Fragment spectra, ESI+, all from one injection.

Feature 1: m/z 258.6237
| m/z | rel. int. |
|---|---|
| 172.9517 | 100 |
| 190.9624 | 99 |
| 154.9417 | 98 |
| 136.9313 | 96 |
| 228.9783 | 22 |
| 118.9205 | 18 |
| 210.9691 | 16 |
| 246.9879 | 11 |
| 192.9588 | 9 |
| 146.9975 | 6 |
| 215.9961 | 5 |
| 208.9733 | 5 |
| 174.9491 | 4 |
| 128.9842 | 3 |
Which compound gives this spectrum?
Reads as inorganic or metal-containing ion. RT 401 s.

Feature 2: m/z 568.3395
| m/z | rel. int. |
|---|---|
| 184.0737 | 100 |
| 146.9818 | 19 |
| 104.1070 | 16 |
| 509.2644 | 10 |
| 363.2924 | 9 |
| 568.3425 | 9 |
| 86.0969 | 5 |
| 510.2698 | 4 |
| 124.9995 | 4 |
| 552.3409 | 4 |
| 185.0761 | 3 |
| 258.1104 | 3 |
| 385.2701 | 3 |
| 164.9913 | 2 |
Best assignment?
Probably LPC 22:6, C30H50NO7P, as [M+H]+. RT 418 s.
Peak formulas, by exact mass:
  86.0969 = C5H12N+
  104.1070 = C5H14NO+
  509.2644 = C27H42O7P+
  568.3425 = C30H51NO7P+ (precursor)

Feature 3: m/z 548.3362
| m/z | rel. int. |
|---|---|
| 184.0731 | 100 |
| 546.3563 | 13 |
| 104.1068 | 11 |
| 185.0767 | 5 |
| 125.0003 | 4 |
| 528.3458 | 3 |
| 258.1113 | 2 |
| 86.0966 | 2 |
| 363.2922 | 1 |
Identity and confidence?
Best ion formula, uncertain: C27H51NO8P+. RT 423 s.
Peak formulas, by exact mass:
  104.1068 = C5H14NO+

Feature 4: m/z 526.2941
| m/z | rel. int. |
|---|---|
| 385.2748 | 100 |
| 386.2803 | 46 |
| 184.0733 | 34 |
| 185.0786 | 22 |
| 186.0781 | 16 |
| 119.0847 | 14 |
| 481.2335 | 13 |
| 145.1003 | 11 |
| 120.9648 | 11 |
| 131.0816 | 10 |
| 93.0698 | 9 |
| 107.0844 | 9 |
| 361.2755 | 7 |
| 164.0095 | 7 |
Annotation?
Composition C27H45NO7P+; not identified further. A better scan would help confirm this. RT 405 s.
Peak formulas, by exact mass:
  93.0698 = C7H9+
  107.0844 = C8H11+
  119.0847 = C9H11+
  145.1003 = C11H13+
  164.0095 = C4H7NO4P+
  186.0781 = C8H12NO4+
  361.2755 = C23H37O3+
  385.2748 = C25H37O3+
  481.2335 = C25H38O7P+

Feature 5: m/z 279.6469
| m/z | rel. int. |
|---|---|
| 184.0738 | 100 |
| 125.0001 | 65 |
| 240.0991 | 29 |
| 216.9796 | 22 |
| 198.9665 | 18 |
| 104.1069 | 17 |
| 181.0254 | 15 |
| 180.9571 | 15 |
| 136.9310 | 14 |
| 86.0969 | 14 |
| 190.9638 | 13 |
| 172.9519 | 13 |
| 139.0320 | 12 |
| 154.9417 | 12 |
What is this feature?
Formula: undetermined. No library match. RT 403 s.

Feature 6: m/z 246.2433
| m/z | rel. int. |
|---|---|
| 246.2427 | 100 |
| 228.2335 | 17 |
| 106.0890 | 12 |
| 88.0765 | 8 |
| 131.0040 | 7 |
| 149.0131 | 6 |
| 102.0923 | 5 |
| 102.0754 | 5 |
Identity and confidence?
Composition C14H32NO2+; not identified further. A better scan would help confirm this. RT 303 s.
Peak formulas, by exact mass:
  88.0765 = C4H10NO+
  102.0923 = C5H12NO+
  228.2335 = C14H30NO+
  246.2427 = C14H32NO2+ (precursor)
Structure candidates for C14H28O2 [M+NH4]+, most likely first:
  Myristic acid, CCCCCCCCCCCCCC(=O)O: 0.30
  other: 0.70

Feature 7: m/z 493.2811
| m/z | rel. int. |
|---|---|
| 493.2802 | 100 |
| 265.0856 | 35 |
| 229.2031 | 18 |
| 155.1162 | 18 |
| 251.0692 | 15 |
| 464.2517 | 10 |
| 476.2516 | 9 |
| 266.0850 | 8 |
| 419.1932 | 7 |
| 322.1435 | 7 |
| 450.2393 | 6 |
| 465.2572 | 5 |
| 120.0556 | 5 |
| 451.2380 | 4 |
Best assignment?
[M+H]+ of C28H36N4O4; a weak lead is O=C1C2c3cc(ccc3OC2c2ccc(O)cc2)C2CC(O)=NCCCN1CCCCNCCCN2 or something close to it. RT 209 s.
Peak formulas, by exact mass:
  120.0556 = C6H6N3+
  229.2031 = C11H25N4O+
  265.0856 = C17H13O3+
  322.1435 = C20H20NO3+
  450.2393 = C26H32N3O4+
  451.2380 = C25H31N4O4+
  464.2517 = C27H34N3O4+
  476.2516 = C28H34N3O4+
  493.2802 = C28H37N4O4+ (precursor)
Structure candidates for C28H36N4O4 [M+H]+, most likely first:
  O=C1C2c3cc(ccc3OC2c2ccc(O)cc2)C2CC(O)=NCCCN1CCCCNCCCN2: 0.35
  O=C1CC2NCCCNCCCCN(CCCN1)C(=O)C=Cc1ccc(O)c(c1)Oc1ccc2cc1: 0.12
  O=C1CC2NCCCNCCCCN(CCCN1)C(=O)C1c3c(cccc32)OC1c1ccc(O)cc1: 0.11
  O=C1CC2NCCCCNCCCN(CCCN1)C(=O)C1c3cc2ccc3OC1c1ccc(O)cc1: 0.06
  other: 0.36

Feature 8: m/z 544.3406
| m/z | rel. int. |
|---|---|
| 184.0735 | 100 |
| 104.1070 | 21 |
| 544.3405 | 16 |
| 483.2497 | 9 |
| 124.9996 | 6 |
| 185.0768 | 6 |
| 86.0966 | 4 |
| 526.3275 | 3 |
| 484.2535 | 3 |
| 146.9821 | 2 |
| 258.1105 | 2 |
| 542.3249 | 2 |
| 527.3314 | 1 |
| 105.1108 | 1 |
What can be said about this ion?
Probably LPC 20:4, C28H50NO7P, as [M+H]+. RT 411 s.
Peak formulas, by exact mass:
  104.1070 = C5H14NO+
  124.9996 = C2H6O4P+
  544.3405 = C28H51NO7P+ (precursor)

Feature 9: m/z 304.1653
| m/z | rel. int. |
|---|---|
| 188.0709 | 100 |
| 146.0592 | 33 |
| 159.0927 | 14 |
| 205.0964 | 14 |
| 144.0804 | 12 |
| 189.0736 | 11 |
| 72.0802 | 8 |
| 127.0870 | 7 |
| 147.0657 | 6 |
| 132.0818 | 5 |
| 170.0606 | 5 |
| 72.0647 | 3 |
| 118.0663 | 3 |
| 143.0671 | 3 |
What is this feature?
[M+H]+ of C16H21N3O3; a weak lead is Val-trp, CC(C)C(N)C(=O)NC(Cc1c[nH]c2ccccc12)C(=O)O or something close to it. Class: Carboxylic acids and derivatives. RT 176 s.
Peak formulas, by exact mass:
  72.0802 = C4H10N+
  127.0870 = C6H11N2O+
  132.0818 = C9H10N+
  144.0804 = C10H10N+
  146.0592 = C9H8NO+
  159.0927 = C10H11N2+
  170.0606 = C11H8NO+
  188.0709 = C11H10NO2+
  205.0964 = C11H13N2O2+
Structure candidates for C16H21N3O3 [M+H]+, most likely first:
  Val-trp, CC(C)C(N)C(=O)NC(Cc1c[nH]c2ccccc12)C(=O)O: 0.62
  2-(2-aminopentanoylamino)-3-(1H-indol-3-yl)propanoic acid, CCCC(N)C(=O)NC(Cc1c[nH]c2ccccc12)C(=O)O: 0.07
  tryptophylvaline, CC(C)C(NC(=O)C(N)Cc1c[nH]c2ccccc12)C(=O)O: 0.04
  other: 0.27

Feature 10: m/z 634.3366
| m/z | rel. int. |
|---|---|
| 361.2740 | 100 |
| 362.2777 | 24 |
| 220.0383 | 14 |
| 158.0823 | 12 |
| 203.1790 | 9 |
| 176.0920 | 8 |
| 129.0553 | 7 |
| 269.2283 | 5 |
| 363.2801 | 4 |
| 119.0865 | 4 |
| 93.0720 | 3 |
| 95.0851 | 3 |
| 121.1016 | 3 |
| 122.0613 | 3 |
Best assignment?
Best ion formula, uncertain: C30H53NO11P+. RT 399 s.
Peak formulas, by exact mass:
  129.0553 = C6H9O3+
  158.0823 = C7H12NO3+
  176.0920 = C7H14NO4+
  203.1790 = C15H23+
  269.2283 = C20H29+
  361.2740 = C23H37O3+

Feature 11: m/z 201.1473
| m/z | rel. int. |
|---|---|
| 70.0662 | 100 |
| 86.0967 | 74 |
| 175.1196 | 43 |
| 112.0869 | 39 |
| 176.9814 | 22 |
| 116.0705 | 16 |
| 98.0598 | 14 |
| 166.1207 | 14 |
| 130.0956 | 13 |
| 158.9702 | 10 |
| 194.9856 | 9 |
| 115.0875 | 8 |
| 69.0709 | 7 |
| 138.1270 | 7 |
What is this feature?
Formula: undetermined. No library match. RT 187 s.

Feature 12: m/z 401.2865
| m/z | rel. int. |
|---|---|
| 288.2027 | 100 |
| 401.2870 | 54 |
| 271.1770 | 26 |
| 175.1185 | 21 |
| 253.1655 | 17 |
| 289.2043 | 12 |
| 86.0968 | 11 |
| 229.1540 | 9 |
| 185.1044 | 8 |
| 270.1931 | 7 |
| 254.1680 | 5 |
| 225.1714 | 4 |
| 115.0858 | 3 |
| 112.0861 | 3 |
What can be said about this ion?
Likely leucylisoleucylarginine, CCC(C)C(NC(=O)C(N)CC(C)C)C(=O)NC(CCCN=C(N)N)C(=O)O or a close isomer (C18H36N6O4, [M+H]+). RT 187 s.
Peak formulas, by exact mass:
  86.0968 = C5H12N+
  175.1185 = C6H15N4O2+
  185.1044 = C7H13N4O2+
  225.1714 = C11H21N4O+
  229.1540 = C11H21N2O3+
  253.1655 = C12H21N4O2+
  270.1931 = C12H24N5O2+
  271.1770 = C12H23N4O3+
  288.2027 = C12H26N5O3+
  401.2870 = C18H37N6O4+ (precursor)

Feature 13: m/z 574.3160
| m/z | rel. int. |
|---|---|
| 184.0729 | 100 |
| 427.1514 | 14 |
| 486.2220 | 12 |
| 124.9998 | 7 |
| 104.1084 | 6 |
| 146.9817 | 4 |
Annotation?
Likely formula C28H48NO9P ([M+H]+, ion C28H49NO9P+). RT 355 s.
Peak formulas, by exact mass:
  104.1084 = C5H14NO+
  124.9998 = C2H6O4P+
  486.2220 = C23H37NO8P+

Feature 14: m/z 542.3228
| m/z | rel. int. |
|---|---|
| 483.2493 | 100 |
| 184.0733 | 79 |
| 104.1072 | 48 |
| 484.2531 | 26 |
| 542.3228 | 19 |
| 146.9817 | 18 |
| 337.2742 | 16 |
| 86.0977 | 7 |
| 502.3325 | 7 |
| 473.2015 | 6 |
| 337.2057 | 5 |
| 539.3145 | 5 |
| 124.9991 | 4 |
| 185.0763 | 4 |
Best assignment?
Likely formula C26H50NO7P ([M+Na]+, ion C26H50NNaO7P+). RT 409 s.
Peak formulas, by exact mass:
  86.0977 = C5H12N+
  104.1072 = C5H14NO+
  146.9817 = C2H5NaO4P+
  483.2493 = C23H41NaO7P+
  542.3228 = C26H50NNaO7P+ (precursor)

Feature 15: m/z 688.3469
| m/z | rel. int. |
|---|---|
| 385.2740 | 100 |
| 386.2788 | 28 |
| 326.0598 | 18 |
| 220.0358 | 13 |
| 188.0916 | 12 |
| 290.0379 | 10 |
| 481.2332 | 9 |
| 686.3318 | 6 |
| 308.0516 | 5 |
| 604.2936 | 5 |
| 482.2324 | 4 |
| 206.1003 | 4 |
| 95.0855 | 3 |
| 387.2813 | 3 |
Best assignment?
Likely formula C33H54NO12P ([M+H]+, ion C33H55NO12P+). A better scan would help confirm this. RT 395 s.
Peak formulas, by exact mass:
  188.0916 = C8H14NO4+
  220.0358 = C7H11NO5P+
  482.2324 = C24H37NO7P+
  604.2936 = C28H47NO11P+
Structure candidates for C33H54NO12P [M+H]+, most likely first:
  CCC=CCC=CCC=CCC=CCC=CCC=CCCC(=O)OC(CO)COP(=O)(O)OCCNCC1(O)OCC(O)C(O)C1O: 0.27
  CCC=CCC=CCC=CCC=CCC=CCC=CCCC(=O)OCC(O)COP(=O)(O)OCCNCC1(O)OCC(O)C(O)C1O: 0.24
  other: 0.49

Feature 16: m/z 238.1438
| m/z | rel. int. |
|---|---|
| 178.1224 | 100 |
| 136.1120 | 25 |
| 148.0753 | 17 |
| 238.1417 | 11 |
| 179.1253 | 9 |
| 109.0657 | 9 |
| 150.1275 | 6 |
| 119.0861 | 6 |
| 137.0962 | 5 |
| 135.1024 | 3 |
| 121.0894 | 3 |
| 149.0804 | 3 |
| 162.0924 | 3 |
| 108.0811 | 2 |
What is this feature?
Likely formula C13H19NO3 ([M+H]+, ion C13H20NO3+). RT 326 s.
Peak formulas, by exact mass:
  109.0657 = C7H9O+
  119.0861 = C9H11+
  136.1120 = C9H14N+
  137.0962 = C9H13O+
  148.0753 = C9H10NO+
  150.1275 = C10H16N+
  178.1224 = C11H16NO+
  238.1417 = C13H20NO3+ (precursor)

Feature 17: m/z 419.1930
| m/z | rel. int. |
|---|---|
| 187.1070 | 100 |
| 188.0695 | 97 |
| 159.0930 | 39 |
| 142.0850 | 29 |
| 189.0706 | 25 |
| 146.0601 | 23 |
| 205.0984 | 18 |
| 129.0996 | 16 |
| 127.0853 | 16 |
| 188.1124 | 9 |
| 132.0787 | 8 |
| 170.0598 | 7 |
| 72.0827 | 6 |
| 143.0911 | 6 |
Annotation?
Likely CC(C)C(NC(=O)C(N)CC(=O)O)C(=O)NC(Cc1c[nH]c2ccccc12)C(=O)O or a close isomer (C20H26N4O6, [M+H]+). RT 211 s.
Peak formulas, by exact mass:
  146.0601 = C9H8NO+
  159.0930 = C10H11N2+
  170.0598 = C11H8NO+
  187.1070 = C8H15N2O3+
  205.0984 = C11H13N2O2+
Structure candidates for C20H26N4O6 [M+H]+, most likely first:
  CC(C)C(NC(=O)C(N)CC(=O)O)C(=O)NC(Cc1c[nH]c2ccccc12)C(=O)O: 0.77
  other: 0.23

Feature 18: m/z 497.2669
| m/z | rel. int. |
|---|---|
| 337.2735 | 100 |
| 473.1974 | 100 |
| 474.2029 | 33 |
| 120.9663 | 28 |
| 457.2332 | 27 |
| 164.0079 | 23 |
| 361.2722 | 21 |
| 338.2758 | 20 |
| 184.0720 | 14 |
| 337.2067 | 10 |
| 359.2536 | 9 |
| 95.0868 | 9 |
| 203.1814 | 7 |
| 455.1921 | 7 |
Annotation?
Best ion formula, uncertain: C26H42O7P+. Another ion of the same compound would help confirm this. RT 401 s.

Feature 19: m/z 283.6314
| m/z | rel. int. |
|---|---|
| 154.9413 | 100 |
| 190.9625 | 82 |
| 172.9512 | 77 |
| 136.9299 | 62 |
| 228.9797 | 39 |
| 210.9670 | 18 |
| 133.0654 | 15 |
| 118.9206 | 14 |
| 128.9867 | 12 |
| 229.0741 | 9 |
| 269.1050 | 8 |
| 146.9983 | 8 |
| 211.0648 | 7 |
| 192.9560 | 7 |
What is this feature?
Reads as inorganic or metal-containing ion. RT 413 s.

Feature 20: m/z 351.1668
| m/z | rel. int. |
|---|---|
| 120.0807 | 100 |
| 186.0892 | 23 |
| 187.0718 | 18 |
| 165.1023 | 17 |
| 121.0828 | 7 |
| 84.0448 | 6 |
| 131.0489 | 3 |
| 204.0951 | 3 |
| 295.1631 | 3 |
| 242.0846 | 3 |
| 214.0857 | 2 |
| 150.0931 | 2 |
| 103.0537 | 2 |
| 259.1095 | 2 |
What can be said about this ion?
Likely Phe-Gln-Gly, NC(=O)CCC(NC(=O)C(N)Cc1ccccc1)C(=O)NCC(=O)O or a close isomer (C16H22N4O5, [M+H]+). RT 34 s.
Peak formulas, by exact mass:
  84.0448 = C4H6NO+
  120.0807 = C8H10N+
  165.1023 = C9H13N2O+
  187.0718 = C7H11N2O4+
Structure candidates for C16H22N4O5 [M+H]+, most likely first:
  Phe-Gln-Gly, NC(=O)CCC(NC(=O)C(N)Cc1ccccc1)C(=O)NCC(=O)O: 0.76
  other: 0.24

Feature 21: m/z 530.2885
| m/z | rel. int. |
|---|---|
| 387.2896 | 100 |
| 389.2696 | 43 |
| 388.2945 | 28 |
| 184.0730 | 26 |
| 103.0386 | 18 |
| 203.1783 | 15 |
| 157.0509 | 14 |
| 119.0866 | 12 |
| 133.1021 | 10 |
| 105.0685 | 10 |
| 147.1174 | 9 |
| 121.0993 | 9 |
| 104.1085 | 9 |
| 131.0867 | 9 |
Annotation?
Best ion formula, uncertain: C26H45NO8P+. RT 420 s.
Peak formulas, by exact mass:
  103.0386 = C4H7O3+
  104.1085 = C5H14NO+
  119.0866 = C9H11+
  131.0867 = C10H11+
  133.1021 = C10H13+
  147.1174 = C11H15+
  157.0509 = C7H9O4+
  203.1783 = C15H23+
  387.2896 = C25H39O3+
  389.2696 = C24H37O4+

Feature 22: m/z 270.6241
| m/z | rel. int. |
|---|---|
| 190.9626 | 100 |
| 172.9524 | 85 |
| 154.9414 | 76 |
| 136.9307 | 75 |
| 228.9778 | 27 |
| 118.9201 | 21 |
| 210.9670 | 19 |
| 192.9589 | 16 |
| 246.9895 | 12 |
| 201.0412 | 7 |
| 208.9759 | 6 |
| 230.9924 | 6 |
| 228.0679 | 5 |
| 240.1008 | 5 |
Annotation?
Reads as inorganic or metal-containing ion. RT 404 s.

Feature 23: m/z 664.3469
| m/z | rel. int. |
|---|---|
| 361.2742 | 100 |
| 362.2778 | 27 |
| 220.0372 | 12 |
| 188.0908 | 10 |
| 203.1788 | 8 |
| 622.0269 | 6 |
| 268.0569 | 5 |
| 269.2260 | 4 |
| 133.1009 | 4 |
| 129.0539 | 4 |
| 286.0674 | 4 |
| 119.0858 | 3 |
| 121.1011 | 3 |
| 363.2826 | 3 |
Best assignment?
Likely formula C31H54NO12P ([M+H]+, ion C31H55NO12P+). RT 394 s.
Peak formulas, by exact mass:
  133.1009 = C10H13+
  188.0908 = C8H14NO4+
  203.1788 = C15H23+
  220.0372 = C7H11NO5P+
  268.0569 = C8H15NO7P+
  269.2260 = C20H29+
  361.2742 = C23H37O3+
Structure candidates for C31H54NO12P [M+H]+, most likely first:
  CCCCCC=CCC=CCC=CCC=CCCCC(=O)OC(CO)COP(=O)(O)OCCNCC1(O)OCC(O)C(O)C1O (in silico): 0.15
  CCCCCC=CCC=CCC=CCC=CCCCC(=O)OCC(O)COP(=O)(O)OCCNCC1(O)OCC(O)C(O)C1O (in silico): 0.06
  other: 0.79

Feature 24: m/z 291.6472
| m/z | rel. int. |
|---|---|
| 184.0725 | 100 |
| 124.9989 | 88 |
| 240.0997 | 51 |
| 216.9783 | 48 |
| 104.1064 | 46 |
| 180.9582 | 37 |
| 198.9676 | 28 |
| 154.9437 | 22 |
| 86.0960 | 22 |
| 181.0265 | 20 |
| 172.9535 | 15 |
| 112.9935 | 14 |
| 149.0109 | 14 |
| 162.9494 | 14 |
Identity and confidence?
Small ions: 86.0960 C5H12N+. Formula: undetermined. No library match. RT 406 s.

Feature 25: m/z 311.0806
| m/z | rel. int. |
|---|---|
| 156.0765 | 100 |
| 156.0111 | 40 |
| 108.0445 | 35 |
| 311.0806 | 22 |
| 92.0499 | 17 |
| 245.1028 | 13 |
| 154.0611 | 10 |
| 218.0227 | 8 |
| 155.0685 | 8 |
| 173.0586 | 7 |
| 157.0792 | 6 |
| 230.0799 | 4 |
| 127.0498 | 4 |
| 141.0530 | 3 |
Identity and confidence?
[M+H]+ of C12H14N4O4S, probably Sulfadimethoxine, COc1cc(NS(=O)(=O)c2ccc(N)cc2)nc(OC)n1. RT 262 s.
Peak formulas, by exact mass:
  92.0499 = C6H6N+ (*c1ccc(N)cc1)
  108.0445 = C6H6NO+
  154.0611 = C6H8N3O2+ (*Nc1cc(OC)nc(OC)n1)
  156.0111 = C6H6NO2S+ (*S(=O)(=O)c1ccc(N)cc1)
  156.0765 = C6H10N3O2+ (*Nc1cc(OC)nc(OC)n1)
  218.0227 = C6H8N3O4S+ (*S(=O)(=O)Nc1cc(OC)nc(OC)n1)
  245.1028 = C12H13N4O2+
  311.0806 = C12H15N4O4S+ (precursor)
Structure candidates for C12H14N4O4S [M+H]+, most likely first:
  Sulfadimethoxine, COc1cc(NS(=O)(=O)c2ccc(N)cc2)nc(OC)n1: 0.79
  sulphamoprine, COc1cc(OC)nc(NS(=O)(=O)c2ccc(N)cc2)n1: 0.09
  Sulfadoxine, COc1ncnc(NS(=O)(=O)c2ccc(N)cc2)c1OC: 0.05
  other: 0.07

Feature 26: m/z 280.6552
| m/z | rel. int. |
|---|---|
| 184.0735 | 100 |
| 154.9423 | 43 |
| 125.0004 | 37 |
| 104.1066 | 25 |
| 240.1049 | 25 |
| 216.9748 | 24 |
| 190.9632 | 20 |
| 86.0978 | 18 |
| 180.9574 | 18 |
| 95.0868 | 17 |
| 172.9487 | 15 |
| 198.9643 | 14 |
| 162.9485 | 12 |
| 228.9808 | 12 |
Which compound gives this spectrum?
Reads as inorganic or metal-containing ion. A better scan would help confirm this. RT 426 s.

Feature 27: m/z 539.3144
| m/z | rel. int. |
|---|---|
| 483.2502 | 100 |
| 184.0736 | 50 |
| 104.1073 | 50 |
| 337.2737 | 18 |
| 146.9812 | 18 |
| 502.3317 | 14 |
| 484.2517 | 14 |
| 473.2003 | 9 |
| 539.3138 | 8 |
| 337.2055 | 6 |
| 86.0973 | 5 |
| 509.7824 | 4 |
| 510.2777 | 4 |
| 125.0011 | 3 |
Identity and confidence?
Mass differences fit C4H8 to 483.2502. Small ions: 104.1073 C5H14NO+, 86.0973 C5H12N+. Possible markers: 104.1073 (choline). Formula: undetermined. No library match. RT 410 s.

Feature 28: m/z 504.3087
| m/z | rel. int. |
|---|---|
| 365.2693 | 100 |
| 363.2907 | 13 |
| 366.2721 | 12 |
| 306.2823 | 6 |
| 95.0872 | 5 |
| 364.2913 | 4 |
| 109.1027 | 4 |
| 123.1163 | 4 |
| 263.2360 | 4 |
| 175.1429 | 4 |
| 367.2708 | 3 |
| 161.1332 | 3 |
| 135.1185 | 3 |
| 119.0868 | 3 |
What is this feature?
Best ion formula, uncertain: C25H47NO7P+. RT 420 s.
Peak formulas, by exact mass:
  95.0872 = C7H11+
  109.1027 = C8H13+
  123.1163 = C9H15+
  263.2360 = C18H31O+
  306.2823 = C20H36NO+
  363.2907 = C23H39O3+
  365.2693 = C22H37O4+

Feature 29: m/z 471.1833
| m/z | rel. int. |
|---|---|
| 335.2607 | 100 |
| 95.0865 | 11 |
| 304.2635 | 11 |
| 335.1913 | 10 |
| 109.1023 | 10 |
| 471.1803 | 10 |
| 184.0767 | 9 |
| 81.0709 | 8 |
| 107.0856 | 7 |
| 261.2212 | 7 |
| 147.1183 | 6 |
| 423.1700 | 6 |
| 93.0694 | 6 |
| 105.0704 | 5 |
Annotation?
Best ion formula, uncertain: C20H32NaO11+. The call may need more than this one scan. Some main peaks are unassigned, so the spectrum may be mixed. RT 384 s.

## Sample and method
Source given for the study: food metagenome
Acquired on: maXis
Method: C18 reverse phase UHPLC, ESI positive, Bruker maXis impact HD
Extract: ethanol-water (19:1)
Material: Horse
Setting: solid material, frozen
Title: GFOP - Food - Beverage - Data set 1
Tags: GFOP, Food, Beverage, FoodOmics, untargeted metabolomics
